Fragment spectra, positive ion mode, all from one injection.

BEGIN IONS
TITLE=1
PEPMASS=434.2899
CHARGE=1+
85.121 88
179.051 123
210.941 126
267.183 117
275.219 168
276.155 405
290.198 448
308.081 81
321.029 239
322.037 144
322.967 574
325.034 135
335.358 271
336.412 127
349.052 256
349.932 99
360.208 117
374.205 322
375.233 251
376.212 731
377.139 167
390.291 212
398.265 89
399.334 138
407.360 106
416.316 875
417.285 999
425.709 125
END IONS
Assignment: Ion formula probably C25H40NO5+. Much of the strong signal is not assigned to this ion. Retention 89.9 min.

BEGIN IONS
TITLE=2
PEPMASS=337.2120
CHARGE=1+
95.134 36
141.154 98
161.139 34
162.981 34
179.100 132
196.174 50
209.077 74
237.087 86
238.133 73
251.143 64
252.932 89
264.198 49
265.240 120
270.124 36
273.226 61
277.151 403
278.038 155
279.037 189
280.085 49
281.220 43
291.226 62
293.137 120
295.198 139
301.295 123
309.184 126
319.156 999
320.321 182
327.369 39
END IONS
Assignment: Ion formula probably C18H29N2O4+. This scan alone may not settle the call. Much of the strong signal is not assigned to this ion. Retention 89.6 min.

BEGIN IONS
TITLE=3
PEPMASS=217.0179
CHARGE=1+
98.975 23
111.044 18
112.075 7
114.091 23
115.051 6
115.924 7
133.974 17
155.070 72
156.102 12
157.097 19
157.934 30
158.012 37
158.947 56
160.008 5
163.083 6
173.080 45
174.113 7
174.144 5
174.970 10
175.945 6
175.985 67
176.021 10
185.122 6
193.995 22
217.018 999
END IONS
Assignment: Neutral losses: C3H6 to 174.970. Small ions: 111.044 C6H7O2+. Retention 90.1 min.

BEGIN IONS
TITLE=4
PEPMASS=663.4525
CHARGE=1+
95.085 11
439.202 134 C26H32O4P+
495.265 999 C30H40O4P+
551.328 810 C34H48O4P+
607.390 221 C38H56O4P+ loss of C4H8
END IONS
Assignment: Likely Tris(2,4-di-tert-butylphenyl)phosphate, CC(C)(C)c1ccc(OP(=O)(Oc2ccc(C(C)(C)C)cc2C(C)(C)C)Oc2ccc(C(C)(C)C)cc2C(C)(C)C)c(C(C)(C)C)c1 (C42H63O4P, [M+H]+). Likely class: Organic phosphoric acids and derivatives. Confidence 0.80. Retention 90.0 min.
Possible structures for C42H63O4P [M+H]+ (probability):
  Tris(2,4-di-tert-butylphenyl)phosphate, CC(C)(C)c1ccc(OP(=O)(Oc2ccc(C(C)(C)C)cc2C(C)(C)C)Oc2ccc(C(C)(C)C)cc2C(C)(C)C)c(C(C)(C)C)c1 (0.80)
  tris(3,5-ditert-butylphenyl) phosphate, CC(C)(C)c1cc(OP(=O)(Oc2cc(C(C)(C)C)cc(C(C)(C)C)c2)Oc2cc(C(C)(C)C)cc(C(C)(C)C)c2)cc(C(C)(C)C)c1 (0.04)
  none of these (0.16)

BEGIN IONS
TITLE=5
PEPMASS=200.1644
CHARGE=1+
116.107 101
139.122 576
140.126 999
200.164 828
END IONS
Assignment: Ion formula probably C11H22NO2+. This scan alone may not settle the call. Retention 89.7 min.

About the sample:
Organism or sample type: Homo sapiens
MS platform: LTQ Orbitrap Velos
This injection: treatment: icMERS-CoV infection; time: 0 h; method: lipidomics, positive mode, LTQ Orbitrap Velos, HSS T3 column; extract: MPLEx chloroform/methanol, organic phase; material: primary human airway epithelial cells
Data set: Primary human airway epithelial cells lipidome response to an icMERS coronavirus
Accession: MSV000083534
